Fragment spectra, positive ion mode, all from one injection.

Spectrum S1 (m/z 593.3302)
above 60% of base peak	343.166 [C19H23N2O4+] 344.170
25-60%	470.258 593.331 [C33H45N4O6+ (precursor)]
5-25%	118.071 136.078 140.003 239.152 242.035 258.001 277.138 [C11H21N2O6+] 285.161 301.147 343.906 344.244 [C18H34NO5+] 345.171 356.911 364.370 381.449 390.993 440.442 440.921 452.823 466.232 [C26H32N3O5+] 468.250 470.941 472.353 477.313 [C30H41N2O3+]
Identity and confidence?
Ion C33H45N4O6+, likely [M+H]+ of C33H44N4O6; structure open. Class: Tetrapyrroles and derivatives. This scan alone may not settle the call. RT = 250 s.
Structure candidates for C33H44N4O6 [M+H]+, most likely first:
  0.10 CCC1=C(C)C(=O)NC1CC1=NC(=Cc2[nH]c(CC3NC(=O)C(CC)C3C)c(C)c2CCC(=O)O)C(CCC(=O)O)=C1C (in silico)
  0.03 CCC=C(C)C(Cc1[nH]c(C=C2N=C(CC3NC(=O)C(C)=C3CC)C(C)=C2CCC(=O)O)c(CCC(=O)O)c1C)NC=O
  0.87 none of these

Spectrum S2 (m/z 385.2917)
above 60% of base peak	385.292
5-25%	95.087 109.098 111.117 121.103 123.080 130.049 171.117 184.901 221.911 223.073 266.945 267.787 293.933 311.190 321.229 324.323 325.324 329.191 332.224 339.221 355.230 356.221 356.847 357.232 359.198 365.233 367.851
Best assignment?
By mass alone: 171.117 C13H15+, 111.117 C8H15+. RT = 443 s

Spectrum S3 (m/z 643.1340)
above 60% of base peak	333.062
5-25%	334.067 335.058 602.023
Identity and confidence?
Best ion formula, uncertain: C24H28N8NaO8S2+. RT = 236 s

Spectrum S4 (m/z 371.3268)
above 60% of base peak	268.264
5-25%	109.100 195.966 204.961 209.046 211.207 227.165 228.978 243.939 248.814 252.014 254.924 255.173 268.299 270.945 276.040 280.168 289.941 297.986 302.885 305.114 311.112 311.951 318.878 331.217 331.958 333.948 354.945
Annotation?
Best ion formula, uncertain: C21H43N2O3+. Much of the strong signal is not assigned to this ion. RT = 352 s

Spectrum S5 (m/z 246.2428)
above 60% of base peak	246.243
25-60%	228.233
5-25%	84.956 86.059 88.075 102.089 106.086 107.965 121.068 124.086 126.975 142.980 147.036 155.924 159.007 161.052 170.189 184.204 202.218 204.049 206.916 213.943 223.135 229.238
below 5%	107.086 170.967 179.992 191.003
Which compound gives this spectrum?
Best ion formula, uncertain: C14H32NO2+. RT = 274 s

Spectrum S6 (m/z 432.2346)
above 60% of base peak	119.085 [C9H11+]
25-60%	107.088 135.080 [C9H11O+]
5-25%	78.998 81.075 91.052 105.071 [C8H9+] 109.089 111.041 [C4H8NaO2+] 120.089 121.138 129.054 [C6H9O3+] 133.068 136.085 137.060 [C8H9O2+] 161.026 242.917 258.116 287.051 327.883 351.400 355.107 361.179 366.369 375.855 381.045 403.873 432.230
Identity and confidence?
Best ion formula, uncertain: C22H35NNaO6+. Another ion of the same compound would help confirm this. RT = 350 s

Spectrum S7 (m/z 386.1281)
above 60% of base peak	229.108 [C12H13N4O+]
25-60%	215.092 [C11H11N4O+] 230.115 231.124 [C12H15N4O+] 386.128 [C18H20N5O3S+ (precursor)]
5-25%	92.051 [C6H6N+] 106.066 [C7H8N+] 108.047 [C3H10NOS+] 117.092 [C6H13O2+] 127.087 [C6H11N2O+] 140.017 [C6H6NOS+] 153.076 154.081 156.012 [C6H6NO2S+] 157.061 [C6H9N2O3+] 169.117 172.025 172.093 197.129 208.004 216.019 [C5H6N5O3S+] 217.105 [C14H17S+] 229.150 246.153 306.133 [C17H16N5O+] 328.884 332.967 370.112
What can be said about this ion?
Ion C18H20N5O3S+, likely [M+H]+ of C18H19N5O3S; structure open. RT = 325 s

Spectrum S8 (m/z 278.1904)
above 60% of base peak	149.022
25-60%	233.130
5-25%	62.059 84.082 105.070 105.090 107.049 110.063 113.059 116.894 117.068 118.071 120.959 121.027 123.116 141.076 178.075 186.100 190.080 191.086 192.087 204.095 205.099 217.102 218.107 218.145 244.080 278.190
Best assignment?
Ion formula C20H24N+; adduct and structure open. Much of the strong signal is not assigned to this ion. RT = 507 s

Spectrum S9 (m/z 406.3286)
above 60% of base peak	360.323 [C24H42NO+]
25-60%	361.328 406.328 [C25H44NO3+ (precursor)]
5-25%	135.109 145.099 147.084 157.110 165.016 172.093 175.145 177.049 177.089 178.114 194.090 195.135 212.005 218.133 219.092 245.131 247.118 266.912 277.221 298.126 307.076 314.904 334.256 340.214 359.032
Which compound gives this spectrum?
Ion formula C25H44NO3+; adduct and structure open. This scan alone may not settle the call. RT = 510 s.
Structure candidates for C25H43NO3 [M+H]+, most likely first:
  0.12 2-amino-3-(4-hexadecoxyphenyl)propanoic acid, CCCCCCCCCCCCCCCCOc1ccc(CC(N)C(=O)O)cc1
  0.88 none of these

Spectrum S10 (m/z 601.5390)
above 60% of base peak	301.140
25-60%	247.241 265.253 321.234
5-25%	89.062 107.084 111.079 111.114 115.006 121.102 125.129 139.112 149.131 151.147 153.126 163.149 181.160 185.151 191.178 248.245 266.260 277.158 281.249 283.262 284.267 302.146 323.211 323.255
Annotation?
Best ion formula, uncertain: C36H73O6+. Much of the strong signal is not assigned to this ion. RT = 433 s

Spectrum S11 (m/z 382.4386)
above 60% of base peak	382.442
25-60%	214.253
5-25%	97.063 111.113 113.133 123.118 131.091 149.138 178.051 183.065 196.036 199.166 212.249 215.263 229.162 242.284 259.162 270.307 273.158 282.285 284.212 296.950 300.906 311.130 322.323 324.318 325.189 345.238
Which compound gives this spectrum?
Best ion formula, uncertain: C26H56N+. This scan alone may not settle the call. RT = 498 s

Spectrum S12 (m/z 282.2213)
above 60% of base peak	134.096 [C9H12N+] 282.221 [C20H28N+ (precursor)]
5-25%	93.071 133.098 135.099 149.020 150.028 150.065 170.102 210.129 [C15H16N+] 211.134
below 5%	60.890 102.077 109.100 118.077 119.074 131.087 [C10H11+] 133.844 135.926 144.135 149.136 161.132 [C12H17+] 177.094 181.160 196.111 [C14H14N+] 201.109 256.261 271.908
What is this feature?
[M+H]+ of C20H27N; a weak lead is DBDPA, CC(C)(C)c1ccc(Nc2ccc(C(C)(C)C)cc2)cc1 or something close to it. RT = 499 s.
Structure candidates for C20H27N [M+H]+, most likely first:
  0.45 DBDPA, CC(C)(C)c1ccc(Nc2ccc(C(C)(C)C)cc2)cc1
  0.17 N-phenyl-4-(2,4,4-trimethylpentan-2-yl)aniline, CC(C)(C)CC(C)(C)c1ccc(Nc2ccccc2)cc1
  0.38 none of these

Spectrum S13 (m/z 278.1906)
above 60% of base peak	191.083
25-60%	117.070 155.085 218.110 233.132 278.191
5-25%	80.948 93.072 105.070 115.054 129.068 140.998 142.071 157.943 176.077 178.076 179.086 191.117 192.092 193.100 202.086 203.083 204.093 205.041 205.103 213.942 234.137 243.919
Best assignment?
Ion formula C20H24N+; adduct and structure open. Much of the strong signal is not assigned to this ion. RT = 343 s

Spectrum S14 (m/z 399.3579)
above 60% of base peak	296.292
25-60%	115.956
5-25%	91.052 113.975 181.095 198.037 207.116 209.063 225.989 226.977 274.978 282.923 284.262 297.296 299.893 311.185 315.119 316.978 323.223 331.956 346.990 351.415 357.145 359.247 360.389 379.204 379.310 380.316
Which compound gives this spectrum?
Ion C23H47N2O3+, likely [M+H]+ of C23H46N2O3; structure open. Much of the strong signal is not assigned to this ion. RT = 389 s

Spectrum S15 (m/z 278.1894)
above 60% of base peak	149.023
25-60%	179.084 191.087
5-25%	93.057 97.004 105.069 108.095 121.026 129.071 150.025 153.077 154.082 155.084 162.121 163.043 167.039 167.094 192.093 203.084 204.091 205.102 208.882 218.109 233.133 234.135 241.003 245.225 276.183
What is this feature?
Best ion formula, uncertain: C20H24N+. Much of the strong signal is not assigned to this ion. RT = 440 s

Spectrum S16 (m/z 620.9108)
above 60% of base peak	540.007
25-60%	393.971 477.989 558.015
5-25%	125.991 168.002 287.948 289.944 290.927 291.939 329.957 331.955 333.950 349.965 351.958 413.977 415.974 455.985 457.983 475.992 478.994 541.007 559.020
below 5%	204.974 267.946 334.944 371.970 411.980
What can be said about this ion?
Likely inorganic or metal-containing ion. RT = 367 s

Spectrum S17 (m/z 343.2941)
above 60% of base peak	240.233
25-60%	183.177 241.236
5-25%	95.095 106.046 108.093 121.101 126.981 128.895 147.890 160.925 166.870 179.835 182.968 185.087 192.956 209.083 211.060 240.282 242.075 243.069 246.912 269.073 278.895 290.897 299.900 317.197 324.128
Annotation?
Ion formula C19H39N2O3+; adduct and structure open. This scan alone may not settle the call. Much of the strong signal is not assigned to this ion. RT = 315 s

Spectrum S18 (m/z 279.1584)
above 60% of base peak	149.024 [C8H5O3+]
5-25%	121.028 [C7H5O2+] 150.026
below 5%	191.085 [C15H11+] 233.135
What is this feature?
Ion C16H23O4+, likely [M+H]+ of C16H22O4; structure open. Class: Benzene and substituted derivatives. RT = 421 s.
Structure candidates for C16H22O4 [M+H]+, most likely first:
  0.26 Dibutyl phthalate, CCCCOC(=O)c1ccccc1C(=O)OCCCC
  0.10 Diisobutyl phthalate, CC(C)COC(=O)c1ccccc1C(=O)OCC(C)C
  0.64 none of these

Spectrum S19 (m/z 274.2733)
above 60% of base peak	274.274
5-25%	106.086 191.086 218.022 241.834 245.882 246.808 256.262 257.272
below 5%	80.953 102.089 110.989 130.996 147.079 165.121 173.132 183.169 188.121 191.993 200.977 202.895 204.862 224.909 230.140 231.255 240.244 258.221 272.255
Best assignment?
Best ion formula, uncertain: C16H36NO2+. RT = 314 s

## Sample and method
Mass spectrometer: maXis
Method: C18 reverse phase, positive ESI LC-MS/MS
Run type: blank
Repository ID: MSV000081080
